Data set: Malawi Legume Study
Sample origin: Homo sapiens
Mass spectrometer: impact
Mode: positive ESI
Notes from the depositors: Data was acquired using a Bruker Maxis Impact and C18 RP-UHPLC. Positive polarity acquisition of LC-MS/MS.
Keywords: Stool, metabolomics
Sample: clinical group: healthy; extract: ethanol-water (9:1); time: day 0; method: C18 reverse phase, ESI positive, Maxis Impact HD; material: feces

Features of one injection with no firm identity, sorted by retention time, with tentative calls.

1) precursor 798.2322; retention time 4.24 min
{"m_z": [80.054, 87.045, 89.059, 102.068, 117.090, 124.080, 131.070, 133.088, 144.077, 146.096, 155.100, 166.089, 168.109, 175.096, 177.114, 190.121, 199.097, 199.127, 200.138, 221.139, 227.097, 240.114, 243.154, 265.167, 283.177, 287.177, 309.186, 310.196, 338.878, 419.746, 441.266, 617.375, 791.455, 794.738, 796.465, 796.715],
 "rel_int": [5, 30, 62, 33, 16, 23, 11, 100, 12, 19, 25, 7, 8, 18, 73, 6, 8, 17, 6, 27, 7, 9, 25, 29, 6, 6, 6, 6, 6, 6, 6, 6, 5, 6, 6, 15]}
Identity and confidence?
Fragments with one fitting formula: 89.059 C4H9O2+, 87.045 C4H7O2+. Commonly read as 89.059 (polyethylene glycol unit), though other structures fit. No confident formula. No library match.

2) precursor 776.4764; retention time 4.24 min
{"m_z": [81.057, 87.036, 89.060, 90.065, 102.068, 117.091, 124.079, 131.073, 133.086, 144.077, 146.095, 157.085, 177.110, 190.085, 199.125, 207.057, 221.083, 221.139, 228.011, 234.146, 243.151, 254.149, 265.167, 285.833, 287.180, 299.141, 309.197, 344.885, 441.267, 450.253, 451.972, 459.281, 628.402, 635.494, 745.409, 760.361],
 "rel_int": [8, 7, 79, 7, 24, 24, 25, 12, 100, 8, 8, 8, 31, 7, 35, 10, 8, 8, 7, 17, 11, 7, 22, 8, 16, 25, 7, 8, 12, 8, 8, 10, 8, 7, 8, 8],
 "label": ["", "", "C4H9O2+", "", "", "C6H13O2+", "", "", "C6H13O3+", "", "C10H12N+", "C8H13O3+", "", "C11H12NO2+", "", "", "", "C10H21O5+", "", "", "", "", "", "", "C22H23+", "C22H19O+", "", "", "C20H41O10+", "", "", "C20H43O11+", "", "C38H67O7+ (CH3NO7 lost)", "", ""]}
What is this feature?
Tentative composition C39H70NO14+.

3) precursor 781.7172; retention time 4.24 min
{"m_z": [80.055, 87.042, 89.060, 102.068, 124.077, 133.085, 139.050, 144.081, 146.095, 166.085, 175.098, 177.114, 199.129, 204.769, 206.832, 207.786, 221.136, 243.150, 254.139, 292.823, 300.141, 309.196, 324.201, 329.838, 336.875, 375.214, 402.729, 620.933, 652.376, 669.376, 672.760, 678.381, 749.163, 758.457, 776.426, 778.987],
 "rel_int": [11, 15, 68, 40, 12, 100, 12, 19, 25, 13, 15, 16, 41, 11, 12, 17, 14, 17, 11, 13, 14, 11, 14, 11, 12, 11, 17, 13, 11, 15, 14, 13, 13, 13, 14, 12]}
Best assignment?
Fragments with one fitting formula: 144.081 C10H10N+, 89.060 C4H9O2+. Commonly read as 89.060 (polyethylene glycol unit), though other structures fit. No confident formula. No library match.

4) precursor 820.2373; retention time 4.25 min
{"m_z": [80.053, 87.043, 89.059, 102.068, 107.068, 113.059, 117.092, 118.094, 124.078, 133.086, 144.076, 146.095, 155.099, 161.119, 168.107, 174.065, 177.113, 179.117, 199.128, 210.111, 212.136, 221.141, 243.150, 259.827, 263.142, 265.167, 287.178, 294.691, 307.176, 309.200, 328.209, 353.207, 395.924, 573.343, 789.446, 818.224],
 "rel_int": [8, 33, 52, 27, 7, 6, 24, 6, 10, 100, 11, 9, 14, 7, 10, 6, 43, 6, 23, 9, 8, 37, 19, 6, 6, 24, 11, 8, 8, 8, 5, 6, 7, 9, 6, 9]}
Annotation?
Fragments with one fitting formula: 144.076 C5H10N3O2+, 117.092 C6H13O2+, 89.059 C4H9O2+, 87.043 C4H7O2+. Commonly read as 89.059 (polyethylene glycol unit), though other structures fit. No confident formula. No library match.

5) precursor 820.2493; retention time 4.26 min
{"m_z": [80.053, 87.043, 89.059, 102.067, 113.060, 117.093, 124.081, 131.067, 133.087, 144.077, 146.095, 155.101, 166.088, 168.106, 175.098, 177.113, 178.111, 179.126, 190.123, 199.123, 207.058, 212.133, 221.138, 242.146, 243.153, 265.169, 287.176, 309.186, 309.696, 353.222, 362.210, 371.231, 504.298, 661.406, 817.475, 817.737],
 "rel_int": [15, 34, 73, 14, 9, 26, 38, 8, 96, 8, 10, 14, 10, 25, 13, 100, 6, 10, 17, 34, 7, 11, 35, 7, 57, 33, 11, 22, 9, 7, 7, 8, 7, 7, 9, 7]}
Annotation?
Fragments with one fitting formula: 133.087 C6H13O3+, 89.059 C4H9O2+, 87.043 C4H7O2+. Commonly read as 133.087 (polyethylene glycol unit), 89.059 (polyethylene glycol unit), though other structures fit. No confident formula. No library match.

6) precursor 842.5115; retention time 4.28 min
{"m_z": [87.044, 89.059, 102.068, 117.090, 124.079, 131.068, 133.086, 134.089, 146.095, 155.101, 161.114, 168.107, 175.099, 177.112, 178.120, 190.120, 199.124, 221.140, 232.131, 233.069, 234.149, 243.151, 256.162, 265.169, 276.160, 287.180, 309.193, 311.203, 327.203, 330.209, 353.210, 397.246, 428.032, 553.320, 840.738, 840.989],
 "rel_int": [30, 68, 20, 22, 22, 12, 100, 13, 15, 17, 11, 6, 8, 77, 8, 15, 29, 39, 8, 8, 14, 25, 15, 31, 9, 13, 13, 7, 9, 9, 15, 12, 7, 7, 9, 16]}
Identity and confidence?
Fragments with one fitting formula: 89.059 C4H9O2+, 87.044 C4H7O2+. Commonly read as 89.059 (polyethylene glycol unit), though other structures fit. No confident formula. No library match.

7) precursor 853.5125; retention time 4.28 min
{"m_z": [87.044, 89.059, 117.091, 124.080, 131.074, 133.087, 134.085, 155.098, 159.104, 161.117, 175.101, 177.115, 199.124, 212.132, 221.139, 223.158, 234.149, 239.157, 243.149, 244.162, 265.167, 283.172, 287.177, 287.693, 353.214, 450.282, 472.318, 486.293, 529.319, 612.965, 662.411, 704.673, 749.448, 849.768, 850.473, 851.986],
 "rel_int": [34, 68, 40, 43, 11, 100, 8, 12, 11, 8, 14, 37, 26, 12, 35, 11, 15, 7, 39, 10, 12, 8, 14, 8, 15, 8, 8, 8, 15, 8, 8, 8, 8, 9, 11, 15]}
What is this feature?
Fragments with one fitting formula: 89.059 C4H9O2+, 87.044 C4H7O2+. Commonly read as 89.059 (polyethylene glycol unit), though other structures fit. No confident formula. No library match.

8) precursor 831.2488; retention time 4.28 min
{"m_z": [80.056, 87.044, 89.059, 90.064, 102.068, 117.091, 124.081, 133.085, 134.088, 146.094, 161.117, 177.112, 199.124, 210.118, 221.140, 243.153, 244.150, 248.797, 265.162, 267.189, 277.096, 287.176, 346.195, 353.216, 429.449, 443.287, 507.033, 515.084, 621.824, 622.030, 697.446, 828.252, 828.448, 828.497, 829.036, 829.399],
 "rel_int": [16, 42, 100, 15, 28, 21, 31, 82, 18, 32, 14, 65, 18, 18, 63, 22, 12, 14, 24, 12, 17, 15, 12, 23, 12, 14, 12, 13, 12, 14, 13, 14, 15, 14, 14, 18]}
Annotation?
Fragments with one fitting formula: 89.059 C4H9O2+, 87.044 C4H7O2+. Commonly read as 89.059 (polyethylene glycol unit), though other structures fit. No confident formula. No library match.

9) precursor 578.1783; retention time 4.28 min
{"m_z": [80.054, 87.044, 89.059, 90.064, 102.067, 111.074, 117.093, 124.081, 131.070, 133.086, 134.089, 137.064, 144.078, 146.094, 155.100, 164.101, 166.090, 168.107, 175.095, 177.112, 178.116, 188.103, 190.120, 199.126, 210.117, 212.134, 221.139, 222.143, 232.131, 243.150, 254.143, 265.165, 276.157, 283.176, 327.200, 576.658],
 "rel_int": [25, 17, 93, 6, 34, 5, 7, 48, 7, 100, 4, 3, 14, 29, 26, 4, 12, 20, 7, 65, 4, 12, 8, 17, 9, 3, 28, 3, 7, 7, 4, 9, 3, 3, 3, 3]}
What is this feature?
Fragments with one fitting formula: 89.059 C4H9O2+, 87.044 C4H7O2+. Commonly read as 89.059 (polyethylene glycol unit), though other structures fit. No confident formula. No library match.

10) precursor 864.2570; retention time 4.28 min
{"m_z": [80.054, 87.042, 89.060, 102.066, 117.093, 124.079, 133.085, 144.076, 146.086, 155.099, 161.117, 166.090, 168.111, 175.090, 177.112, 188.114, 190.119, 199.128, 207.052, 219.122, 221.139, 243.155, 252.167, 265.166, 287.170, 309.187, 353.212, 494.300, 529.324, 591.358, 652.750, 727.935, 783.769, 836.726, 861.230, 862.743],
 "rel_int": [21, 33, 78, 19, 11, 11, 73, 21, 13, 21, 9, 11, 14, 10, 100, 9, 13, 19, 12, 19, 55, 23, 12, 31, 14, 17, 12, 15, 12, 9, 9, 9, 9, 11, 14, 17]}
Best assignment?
Fragments with one fitting formula: 144.076 C5H10N3O2+, 89.060 C4H9O2+. Commonly read as 89.060 (polyethylene glycol unit), though other structures fit. No confident formula. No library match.

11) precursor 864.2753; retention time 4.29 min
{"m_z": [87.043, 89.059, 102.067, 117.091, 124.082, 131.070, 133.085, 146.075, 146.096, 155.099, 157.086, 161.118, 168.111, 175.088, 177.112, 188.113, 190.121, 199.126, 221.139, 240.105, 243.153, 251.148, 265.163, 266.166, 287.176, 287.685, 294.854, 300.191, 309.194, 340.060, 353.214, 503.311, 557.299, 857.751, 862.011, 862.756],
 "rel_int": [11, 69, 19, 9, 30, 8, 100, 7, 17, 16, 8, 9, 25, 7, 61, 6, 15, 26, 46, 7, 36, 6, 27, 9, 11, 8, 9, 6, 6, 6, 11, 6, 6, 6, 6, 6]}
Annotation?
Fragments with one fitting formula: 146.096 C10H12N+, 89.059 C4H9O2+, 87.043 C4H7O2+. Commonly read as 89.059 (polyethylene glycol unit), though other structures fit. No confident formula. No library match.

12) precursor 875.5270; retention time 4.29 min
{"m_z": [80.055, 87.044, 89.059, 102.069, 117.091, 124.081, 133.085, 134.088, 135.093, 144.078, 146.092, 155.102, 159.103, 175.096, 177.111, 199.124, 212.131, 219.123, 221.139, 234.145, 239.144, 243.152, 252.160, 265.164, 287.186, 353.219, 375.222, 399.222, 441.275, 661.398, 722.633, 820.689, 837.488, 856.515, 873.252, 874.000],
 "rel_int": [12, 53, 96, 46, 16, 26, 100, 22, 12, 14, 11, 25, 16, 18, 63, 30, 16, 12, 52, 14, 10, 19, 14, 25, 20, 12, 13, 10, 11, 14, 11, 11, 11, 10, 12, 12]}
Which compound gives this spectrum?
Fragments with one fitting formula: 89.059 C4H9O2+, 87.044 C4H7O2+. Commonly read as 89.059 (polyethylene glycol unit), though other structures fit. No confident formula. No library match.

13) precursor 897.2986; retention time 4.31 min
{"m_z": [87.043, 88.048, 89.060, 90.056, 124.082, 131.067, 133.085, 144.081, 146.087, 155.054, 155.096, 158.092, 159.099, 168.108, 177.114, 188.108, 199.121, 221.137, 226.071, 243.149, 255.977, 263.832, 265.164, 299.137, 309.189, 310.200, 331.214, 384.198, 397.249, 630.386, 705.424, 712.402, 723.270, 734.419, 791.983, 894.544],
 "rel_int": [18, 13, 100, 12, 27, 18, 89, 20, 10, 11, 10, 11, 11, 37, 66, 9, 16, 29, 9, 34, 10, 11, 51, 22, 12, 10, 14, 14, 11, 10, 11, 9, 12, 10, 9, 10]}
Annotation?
Fragments with one fitting formula: 144.081 C10H10N+, 90.056 C3H8NO2+, 89.060 C4H9O2+. Commonly read as 89.060 (polyethylene glycol unit), though other structures fit. No confident formula. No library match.

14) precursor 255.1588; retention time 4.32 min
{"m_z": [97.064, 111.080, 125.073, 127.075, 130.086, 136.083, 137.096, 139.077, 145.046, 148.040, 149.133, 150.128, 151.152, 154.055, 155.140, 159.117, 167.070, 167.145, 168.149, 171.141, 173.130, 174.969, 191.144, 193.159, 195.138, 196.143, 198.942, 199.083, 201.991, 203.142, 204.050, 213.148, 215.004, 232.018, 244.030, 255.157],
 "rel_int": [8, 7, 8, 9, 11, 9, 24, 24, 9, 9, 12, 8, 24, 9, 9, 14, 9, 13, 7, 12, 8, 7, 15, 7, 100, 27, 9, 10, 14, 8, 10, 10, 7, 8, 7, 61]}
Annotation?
Mass differences fit C2H4O2 to 195.138. Fragments with one fitting formula: 150.128 C10H16N+, 149.133 C11H17+. No confident formula. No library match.

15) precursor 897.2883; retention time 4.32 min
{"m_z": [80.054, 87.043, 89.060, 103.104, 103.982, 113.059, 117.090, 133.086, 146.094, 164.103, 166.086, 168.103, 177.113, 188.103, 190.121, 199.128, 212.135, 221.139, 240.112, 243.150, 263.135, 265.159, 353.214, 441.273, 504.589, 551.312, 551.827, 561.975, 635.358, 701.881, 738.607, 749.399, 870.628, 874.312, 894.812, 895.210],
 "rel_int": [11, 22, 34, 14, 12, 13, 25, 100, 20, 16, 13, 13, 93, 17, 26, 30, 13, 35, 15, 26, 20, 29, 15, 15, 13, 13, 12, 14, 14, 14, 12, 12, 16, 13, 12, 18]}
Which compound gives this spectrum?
Fragments with one fitting formula: 168.103 C9H14NO2+, 89.060 C4H9O2+, 87.043 C4H7O2+. Commonly read as 89.060 (polyethylene glycol unit), though other structures fit. No confident formula. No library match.
